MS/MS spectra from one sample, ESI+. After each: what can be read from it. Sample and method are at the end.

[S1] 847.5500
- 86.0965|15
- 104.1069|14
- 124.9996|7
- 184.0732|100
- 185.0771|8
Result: By mass alone: 104.1069 C5H14NO+, 86.0965 C5H12N+. No confident formula. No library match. Retention 6.3 min.

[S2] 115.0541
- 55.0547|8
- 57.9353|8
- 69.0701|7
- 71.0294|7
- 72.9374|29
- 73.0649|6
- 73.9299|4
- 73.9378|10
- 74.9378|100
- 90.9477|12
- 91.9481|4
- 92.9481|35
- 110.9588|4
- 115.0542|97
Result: No confident formula. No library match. Retention 6.5 min.

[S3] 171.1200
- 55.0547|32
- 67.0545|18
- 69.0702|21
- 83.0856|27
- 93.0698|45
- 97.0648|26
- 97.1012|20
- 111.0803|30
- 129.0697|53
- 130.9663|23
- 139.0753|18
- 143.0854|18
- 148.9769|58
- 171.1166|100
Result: By mass alone: 97.1012 C7H13+, 83.0856 C6H11+, 69.0702 C5H9+, 67.0545 C5H7+, 55.0547 C4H7+. No confident formula. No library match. Retention 6.5 min.

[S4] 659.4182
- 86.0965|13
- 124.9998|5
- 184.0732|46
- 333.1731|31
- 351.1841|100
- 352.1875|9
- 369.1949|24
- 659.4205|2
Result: By mass alone: 86.0965 C5H12N+. Ranked ion formulas (unconfirmed): C37H60N2O6P+ 0.13. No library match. Retention 6.6 min.

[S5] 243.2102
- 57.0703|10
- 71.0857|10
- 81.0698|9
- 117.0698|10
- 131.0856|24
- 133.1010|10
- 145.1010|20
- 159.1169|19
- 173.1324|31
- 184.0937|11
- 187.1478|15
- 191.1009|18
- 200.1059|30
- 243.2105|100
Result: Tentative composition C18H27+. Confidence 0.79. Retention 6.8 min.
Fragment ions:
  57.0703: C4H9+
  71.0857: C5H11+
  81.0698: C6H9+
  117.0698: C9H9+
  131.0856: C10H11+
  133.1010: C10H13+
  145.1010: C11H13+ (C7H14 lost)
  159.1169: C12H15+ (C6H12 lost)
  173.1324: C13H17+ (C5H10 lost)
  187.1478: C14H19+ (C4H8 lost)
  243.2105: C18H27+ (precursor)

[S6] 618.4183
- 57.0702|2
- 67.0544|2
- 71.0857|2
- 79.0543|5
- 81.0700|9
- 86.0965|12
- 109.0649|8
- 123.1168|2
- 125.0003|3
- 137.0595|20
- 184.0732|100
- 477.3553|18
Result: By mass alone: 109.0649 C7H9O+, 86.0965 C5H12N+, 81.0700 C6H9+, 79.0543 C6H7+. Ranked ion formulas (unconfirmed): C30H61NNaO10+ 0.29; C36H60NO5S+ 0.10. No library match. Retention 7.1 min.

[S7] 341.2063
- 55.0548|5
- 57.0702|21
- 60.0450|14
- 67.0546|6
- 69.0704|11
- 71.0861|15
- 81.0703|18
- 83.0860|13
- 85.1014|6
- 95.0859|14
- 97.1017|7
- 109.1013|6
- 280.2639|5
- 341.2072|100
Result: By mass alone: 109.1013 C8H13+, 97.1017 C7H13+, 95.0859 C7H11+, 85.1014 C6H13+, 83.0860 C6H11+, 81.0703 C6H9+, 71.0861 C5H11+, 69.0704 C5H9+, 67.0546 C5H7+, 57.0702 C4H9+, 55.0548 C4H7+. Ranked ion formulas (unconfirmed): C17H29N2O5+ 0.34. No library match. Retention 7.7 min.

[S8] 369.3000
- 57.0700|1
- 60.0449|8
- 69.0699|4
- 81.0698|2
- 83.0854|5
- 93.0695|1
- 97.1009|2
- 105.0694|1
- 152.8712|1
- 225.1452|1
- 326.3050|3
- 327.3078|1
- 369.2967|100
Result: By mass alone: 105.0694 C8H9+, 97.1009 C7H13+, 93.0695 C7H9+, 83.0854 C6H11+, 81.0698 C6H9+, 69.0699 C5H9+, 60.0449 C2H6NO+, 57.0700 C4H9+. No confident formula. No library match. Retention 7.8 min.

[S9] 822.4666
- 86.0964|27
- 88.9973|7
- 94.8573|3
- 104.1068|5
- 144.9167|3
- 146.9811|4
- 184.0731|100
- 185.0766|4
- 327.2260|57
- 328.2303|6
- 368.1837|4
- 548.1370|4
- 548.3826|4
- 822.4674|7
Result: By mass alone: 104.1068 C5H14NO+, 86.0964 C5H12N+. No confident formula. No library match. Retention 7.9 min.

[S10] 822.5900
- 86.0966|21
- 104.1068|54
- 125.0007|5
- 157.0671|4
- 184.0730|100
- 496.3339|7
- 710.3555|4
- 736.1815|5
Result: By mass alone: 104.1068 C5H14NO+, 86.0966 C5H12N+. Often a marker: 104.1068 (choline); isomers are possible. No confident formula. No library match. Retention 8.0 min.

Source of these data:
Organism: Mus musculus
MS platform: Q Exactive
This injection: method: C18 reverse phase, positive ESI, Q Exactive; material: kidney; extract: methanol-water (1:1); sex: female
Project: ABX 3D Mouse Plates 17-21
